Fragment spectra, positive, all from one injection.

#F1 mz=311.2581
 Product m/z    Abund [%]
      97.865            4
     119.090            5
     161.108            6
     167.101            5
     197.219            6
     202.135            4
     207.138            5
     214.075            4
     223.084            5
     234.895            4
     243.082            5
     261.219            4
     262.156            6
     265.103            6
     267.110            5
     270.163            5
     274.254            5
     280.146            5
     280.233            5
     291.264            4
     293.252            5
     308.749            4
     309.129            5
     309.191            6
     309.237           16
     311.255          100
Tentative composition C19H35O3+. Another ion of the same compound would help confirm this. tR 7.2 min.

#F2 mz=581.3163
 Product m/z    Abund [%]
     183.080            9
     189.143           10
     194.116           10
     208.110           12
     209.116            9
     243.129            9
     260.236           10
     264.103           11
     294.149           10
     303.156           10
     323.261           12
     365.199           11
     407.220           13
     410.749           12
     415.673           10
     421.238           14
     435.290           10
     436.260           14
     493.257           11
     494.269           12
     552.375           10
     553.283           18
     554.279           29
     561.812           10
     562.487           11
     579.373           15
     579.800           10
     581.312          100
C35H41N4O4+; most likely C35H40N4O4 as [M+H]+. No structure assigned. This scan alone may not settle the call. tR 7.2 min.
Peak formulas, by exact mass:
- 183.080 = C13H11O+
- 209.116 = C12H17O3+
- 260.236 = C18H30N+
- 264.103 = C17H14NO2+
- 294.149 = C19H20NO2+
- 303.156 = C18H23O4+
- 493.257 = C31H33N4O2+
- 494.269 = C33H36NO3+
- 553.283 = C33H37N4O4+
- 581.312 = precursor

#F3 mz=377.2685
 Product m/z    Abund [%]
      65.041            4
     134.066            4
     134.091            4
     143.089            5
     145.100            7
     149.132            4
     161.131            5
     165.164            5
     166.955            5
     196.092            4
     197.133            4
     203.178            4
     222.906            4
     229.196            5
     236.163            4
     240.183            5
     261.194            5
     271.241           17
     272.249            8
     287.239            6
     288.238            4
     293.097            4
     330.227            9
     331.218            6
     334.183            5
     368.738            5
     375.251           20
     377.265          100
Tentative composition C23H37O4+. tR 7.3 min.

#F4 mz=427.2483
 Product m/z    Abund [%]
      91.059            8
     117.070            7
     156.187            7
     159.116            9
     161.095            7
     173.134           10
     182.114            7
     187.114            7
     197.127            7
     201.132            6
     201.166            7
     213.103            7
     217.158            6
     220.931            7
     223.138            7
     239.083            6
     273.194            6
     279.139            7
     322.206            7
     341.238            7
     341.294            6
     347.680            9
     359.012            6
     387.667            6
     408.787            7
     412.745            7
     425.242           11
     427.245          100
Tentative composition C24H36NaO5+. This scan alone may not settle the call. tR 7.4 min.

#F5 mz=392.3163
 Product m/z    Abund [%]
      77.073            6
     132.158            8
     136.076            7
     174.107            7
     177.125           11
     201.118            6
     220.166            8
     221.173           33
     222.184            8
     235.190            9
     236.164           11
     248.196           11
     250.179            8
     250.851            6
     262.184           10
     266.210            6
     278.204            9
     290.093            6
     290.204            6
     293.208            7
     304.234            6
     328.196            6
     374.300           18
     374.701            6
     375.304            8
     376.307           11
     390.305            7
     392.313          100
Tentative composition C24H42NO3+. This scan alone may not settle the call. tR 7.4 min.

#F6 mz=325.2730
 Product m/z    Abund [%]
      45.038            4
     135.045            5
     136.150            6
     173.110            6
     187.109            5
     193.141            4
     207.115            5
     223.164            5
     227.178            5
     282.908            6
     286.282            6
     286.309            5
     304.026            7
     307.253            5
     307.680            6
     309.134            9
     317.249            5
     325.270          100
Tentative composition C20H37O3+. May be an in-source fragment. tR 7.4 min.

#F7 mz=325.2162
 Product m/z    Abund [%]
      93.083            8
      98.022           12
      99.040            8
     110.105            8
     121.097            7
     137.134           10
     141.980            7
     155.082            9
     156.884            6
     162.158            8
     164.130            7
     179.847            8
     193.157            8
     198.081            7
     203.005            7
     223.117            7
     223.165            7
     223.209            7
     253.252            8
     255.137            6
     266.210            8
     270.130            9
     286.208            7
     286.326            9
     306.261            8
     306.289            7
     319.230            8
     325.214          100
Tentative composition C20H30NaO2+. Another ion of the same compound would help confirm this. tR 7.4 min.

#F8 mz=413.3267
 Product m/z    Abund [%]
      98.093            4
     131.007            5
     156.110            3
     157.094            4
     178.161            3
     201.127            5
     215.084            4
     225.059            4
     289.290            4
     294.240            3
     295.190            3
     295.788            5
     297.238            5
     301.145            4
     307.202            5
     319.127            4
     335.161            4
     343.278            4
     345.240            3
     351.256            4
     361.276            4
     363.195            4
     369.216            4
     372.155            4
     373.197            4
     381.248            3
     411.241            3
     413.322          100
Tentative composition C22H46NaO5+. Another ion of the same compound would help confirm this. tR 8.0 min.

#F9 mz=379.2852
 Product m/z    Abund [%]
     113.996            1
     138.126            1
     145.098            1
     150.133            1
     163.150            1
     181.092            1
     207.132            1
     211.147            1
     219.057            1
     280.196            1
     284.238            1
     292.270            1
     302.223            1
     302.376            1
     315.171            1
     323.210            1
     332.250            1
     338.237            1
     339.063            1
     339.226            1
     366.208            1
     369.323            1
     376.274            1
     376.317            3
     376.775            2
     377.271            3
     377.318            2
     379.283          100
The ion is C21H40NaO4+. Another ion of the same compound would help confirm this. tR 8.2 min.

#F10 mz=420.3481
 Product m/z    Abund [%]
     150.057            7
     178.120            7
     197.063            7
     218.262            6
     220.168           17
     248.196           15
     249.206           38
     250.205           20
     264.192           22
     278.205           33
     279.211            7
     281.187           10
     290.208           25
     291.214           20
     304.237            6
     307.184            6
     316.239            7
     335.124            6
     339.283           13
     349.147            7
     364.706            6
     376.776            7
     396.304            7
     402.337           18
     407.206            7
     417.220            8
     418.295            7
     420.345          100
Tentative composition C26H46NO3+. tR 8.4 min.

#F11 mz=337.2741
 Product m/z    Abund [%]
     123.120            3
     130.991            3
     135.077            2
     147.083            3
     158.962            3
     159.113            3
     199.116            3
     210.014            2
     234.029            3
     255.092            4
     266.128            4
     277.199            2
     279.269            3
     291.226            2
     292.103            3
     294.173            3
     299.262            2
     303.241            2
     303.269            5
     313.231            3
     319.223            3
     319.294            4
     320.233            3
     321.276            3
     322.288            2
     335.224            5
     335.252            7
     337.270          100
Tentative composition C21H37O3+. This scan alone may not settle the call. tR 8.4 min.

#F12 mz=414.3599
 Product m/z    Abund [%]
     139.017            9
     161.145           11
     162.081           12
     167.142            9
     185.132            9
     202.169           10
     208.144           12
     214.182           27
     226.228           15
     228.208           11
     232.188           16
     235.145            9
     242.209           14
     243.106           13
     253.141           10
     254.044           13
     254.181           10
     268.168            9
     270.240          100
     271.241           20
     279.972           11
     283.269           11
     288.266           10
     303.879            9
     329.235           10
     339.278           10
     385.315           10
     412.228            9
Tentative composition C24H48NO4+. This scan alone may not settle the call. tR 8.6 min.
Peak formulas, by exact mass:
- 167.142 = C11H19O+
- 185.132 = C14H17+
- 214.182 = C12H24NO2+
- 232.188 = C12H26NO3+
- 242.209 = C14H28NO2+
- 270.240 = C16H32NO2+
Ranked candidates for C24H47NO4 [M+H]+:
- Fusariumin B, CCCCCCCCCCCC(OC(=O)CCCCCCC)C(C)NCC(=O)O: 0.15
- other: 0.85

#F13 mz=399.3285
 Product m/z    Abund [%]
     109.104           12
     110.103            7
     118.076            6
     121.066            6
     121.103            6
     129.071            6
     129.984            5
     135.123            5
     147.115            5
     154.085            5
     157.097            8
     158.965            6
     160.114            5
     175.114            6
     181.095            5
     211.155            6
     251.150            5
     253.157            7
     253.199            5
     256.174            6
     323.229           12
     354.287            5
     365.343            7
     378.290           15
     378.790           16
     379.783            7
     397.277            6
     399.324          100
Tentative composition C27H43O2+. This scan alone may not settle the call. tR 9.1 min.

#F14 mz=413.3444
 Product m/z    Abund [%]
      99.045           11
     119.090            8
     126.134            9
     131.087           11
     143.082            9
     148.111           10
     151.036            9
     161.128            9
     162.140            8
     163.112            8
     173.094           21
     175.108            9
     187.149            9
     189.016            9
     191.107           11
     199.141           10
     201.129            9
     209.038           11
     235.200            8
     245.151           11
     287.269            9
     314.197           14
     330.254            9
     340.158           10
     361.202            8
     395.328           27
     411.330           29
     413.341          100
Tentative composition C28H45O2+. tR 9.1 min.

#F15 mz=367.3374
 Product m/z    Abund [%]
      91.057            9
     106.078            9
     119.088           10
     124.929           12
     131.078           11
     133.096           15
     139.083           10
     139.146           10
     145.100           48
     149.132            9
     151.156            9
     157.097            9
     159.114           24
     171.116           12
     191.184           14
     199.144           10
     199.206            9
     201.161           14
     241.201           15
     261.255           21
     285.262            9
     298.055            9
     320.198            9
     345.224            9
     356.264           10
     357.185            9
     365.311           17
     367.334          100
Tentative composition C27H43+. This scan alone may not settle the call. tR 9.2 min.

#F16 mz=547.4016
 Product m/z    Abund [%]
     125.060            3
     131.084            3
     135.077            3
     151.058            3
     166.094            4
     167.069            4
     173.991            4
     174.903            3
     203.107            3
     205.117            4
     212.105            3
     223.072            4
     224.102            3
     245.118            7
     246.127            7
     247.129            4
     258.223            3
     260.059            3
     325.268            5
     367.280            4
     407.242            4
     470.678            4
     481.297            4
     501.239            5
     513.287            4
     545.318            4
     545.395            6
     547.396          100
The ion is C33H55O6+. This scan alone may not settle the call. tR 9.2 min.

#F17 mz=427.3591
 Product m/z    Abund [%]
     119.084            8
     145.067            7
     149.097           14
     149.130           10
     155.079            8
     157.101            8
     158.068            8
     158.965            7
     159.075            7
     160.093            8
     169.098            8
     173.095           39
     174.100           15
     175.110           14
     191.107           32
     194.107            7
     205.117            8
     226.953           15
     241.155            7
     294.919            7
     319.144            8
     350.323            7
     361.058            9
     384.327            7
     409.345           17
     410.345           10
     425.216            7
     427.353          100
Tentative composition C29H47O2+. tR 9.6 min.

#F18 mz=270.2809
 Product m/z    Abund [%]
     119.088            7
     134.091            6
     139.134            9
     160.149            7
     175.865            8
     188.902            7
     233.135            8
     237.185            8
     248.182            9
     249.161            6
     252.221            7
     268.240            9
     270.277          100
Tentative composition C17H36NO+. This scan alone may not settle the call. tR 9.7 min.

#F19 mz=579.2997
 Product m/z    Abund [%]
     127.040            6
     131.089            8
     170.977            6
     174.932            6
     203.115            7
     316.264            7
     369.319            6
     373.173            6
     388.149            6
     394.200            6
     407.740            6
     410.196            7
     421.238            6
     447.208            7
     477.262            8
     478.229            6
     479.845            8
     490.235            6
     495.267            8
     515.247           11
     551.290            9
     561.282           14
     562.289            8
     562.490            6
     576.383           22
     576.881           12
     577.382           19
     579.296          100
Tentative composition C35H39N4O4+. This scan alone may not settle the call. tR 9.7 min.

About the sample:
Sample origin: Cyanobacteria
MS platform: maXis
Preparation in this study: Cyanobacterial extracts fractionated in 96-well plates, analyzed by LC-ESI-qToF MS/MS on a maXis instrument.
Method: LC-ESI-qToF MS/MS, maXis
Dataset: Cyanobacteria
